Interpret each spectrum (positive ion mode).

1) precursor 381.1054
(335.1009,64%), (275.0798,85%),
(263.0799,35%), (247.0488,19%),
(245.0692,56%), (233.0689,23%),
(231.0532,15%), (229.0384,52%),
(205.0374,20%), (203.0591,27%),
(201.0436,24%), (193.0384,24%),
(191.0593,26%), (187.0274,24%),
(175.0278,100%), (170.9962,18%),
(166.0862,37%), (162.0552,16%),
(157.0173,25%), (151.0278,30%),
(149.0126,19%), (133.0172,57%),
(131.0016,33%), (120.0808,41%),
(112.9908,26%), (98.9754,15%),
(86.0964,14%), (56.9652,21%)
Mass differences fit CH2O2 to 335.1009, C6H12O6 to 201.0436. Small ions: 120.0808 C8H10N+, 86.0964 C5H12N+. Candidate ion formulas, none certain: C14H22ClN2O8+ 0.15. RT 0.5 min.

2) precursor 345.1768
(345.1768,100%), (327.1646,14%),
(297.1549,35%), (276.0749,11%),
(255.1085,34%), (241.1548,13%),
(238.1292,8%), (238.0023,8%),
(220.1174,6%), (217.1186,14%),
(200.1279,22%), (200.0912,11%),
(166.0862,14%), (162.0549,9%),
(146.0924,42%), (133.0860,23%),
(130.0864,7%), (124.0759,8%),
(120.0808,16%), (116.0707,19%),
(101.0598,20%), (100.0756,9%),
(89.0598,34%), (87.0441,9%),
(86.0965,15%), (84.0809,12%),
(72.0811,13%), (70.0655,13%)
Best ion formula, uncertain: C14H25N4O6+. (p = 0.80). RT 0.5 min.
Chance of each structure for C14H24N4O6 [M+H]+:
- CC(C)(N=NC(C)(C)C(=O)NCCC(=O)O)C(=O)NCCC(=O)O 0.14
- Gln-Pro-Thr, CC(O)C(NC(=O)C1CCCN1C(=O)C(N)CCC(N)=O)C(=O)O 0.04
- other 0.82

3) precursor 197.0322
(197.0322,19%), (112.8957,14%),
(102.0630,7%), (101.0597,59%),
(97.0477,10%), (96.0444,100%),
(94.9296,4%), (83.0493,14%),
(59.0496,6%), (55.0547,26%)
Ion C6H10KN2O3+, likely [M+K]+ of C6H10N2O3; structure open. Class: Carboxylic acids and derivatives. This ion alone may not settle the call. (p = 0.81). RT 0.3 min.

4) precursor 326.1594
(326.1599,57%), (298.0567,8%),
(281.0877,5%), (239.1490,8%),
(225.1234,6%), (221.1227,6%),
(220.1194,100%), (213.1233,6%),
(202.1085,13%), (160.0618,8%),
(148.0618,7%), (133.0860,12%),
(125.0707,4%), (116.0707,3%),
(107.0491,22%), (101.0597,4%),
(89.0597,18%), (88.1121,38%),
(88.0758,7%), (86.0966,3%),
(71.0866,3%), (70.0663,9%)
Best ion formula, uncertain: C16H24NO6+. A better scan would help confirm this. (p = 0.65). RT 0.6 min.

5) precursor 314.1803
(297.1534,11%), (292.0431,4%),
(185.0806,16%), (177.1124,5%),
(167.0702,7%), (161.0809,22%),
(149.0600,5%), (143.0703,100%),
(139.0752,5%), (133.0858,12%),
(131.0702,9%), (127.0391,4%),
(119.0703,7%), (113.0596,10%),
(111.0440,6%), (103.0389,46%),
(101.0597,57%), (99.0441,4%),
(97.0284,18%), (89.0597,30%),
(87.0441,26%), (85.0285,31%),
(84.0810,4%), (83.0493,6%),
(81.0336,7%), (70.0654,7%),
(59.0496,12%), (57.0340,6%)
Mass differences fit NH3 to 297.1534. Ion C12H28NO8+, likely [M+NH4]+ of C12H24O8; structure open. (p = 0.78). RT 0.4 min.

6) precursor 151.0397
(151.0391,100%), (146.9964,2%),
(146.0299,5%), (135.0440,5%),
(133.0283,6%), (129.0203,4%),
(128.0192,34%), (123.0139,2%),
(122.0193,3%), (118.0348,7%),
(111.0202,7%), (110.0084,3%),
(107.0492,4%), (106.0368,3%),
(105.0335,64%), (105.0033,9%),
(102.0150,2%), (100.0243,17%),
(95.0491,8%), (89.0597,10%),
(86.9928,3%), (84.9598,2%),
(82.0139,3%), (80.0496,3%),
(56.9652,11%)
Mass differences fit CH2O2 to 105.0335. Best ion formula, uncertain: C8H7O3+. May be an in-source fragment. RT 1.1 min.

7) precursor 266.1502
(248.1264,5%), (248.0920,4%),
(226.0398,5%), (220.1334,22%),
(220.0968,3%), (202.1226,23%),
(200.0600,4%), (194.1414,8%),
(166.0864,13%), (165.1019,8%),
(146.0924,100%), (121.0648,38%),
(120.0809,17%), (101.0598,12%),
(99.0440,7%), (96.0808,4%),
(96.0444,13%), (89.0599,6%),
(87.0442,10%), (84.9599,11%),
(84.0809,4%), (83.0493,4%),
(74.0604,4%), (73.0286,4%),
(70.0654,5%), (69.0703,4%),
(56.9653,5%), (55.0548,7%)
Ion C13H20N3O3+, likely [M+H]+ of C13H19N3O3; structure open. (p = 0.83). RT 1.2 min.

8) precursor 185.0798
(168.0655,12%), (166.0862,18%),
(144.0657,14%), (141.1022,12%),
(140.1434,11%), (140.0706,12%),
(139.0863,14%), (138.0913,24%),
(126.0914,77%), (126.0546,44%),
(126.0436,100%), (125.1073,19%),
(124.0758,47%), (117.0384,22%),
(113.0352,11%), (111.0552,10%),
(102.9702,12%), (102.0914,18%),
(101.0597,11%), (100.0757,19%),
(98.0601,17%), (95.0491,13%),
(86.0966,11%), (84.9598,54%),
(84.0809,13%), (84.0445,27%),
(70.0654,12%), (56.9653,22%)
Small ions: 144.0657 C6H10NO3+, 124.0758 C7H10NO+, 111.0552 C5H7N2O+. RT 0.5 min.

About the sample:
Sample origin: Homo sapiens
Acquired on: Q Exactive
Study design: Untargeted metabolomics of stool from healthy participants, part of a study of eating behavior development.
Extract: ethanol-water (9:1)
Material: stool
Method: C18 RP-UHPLC, Q Exactive, positive mode
Clinical group: healthy
Title: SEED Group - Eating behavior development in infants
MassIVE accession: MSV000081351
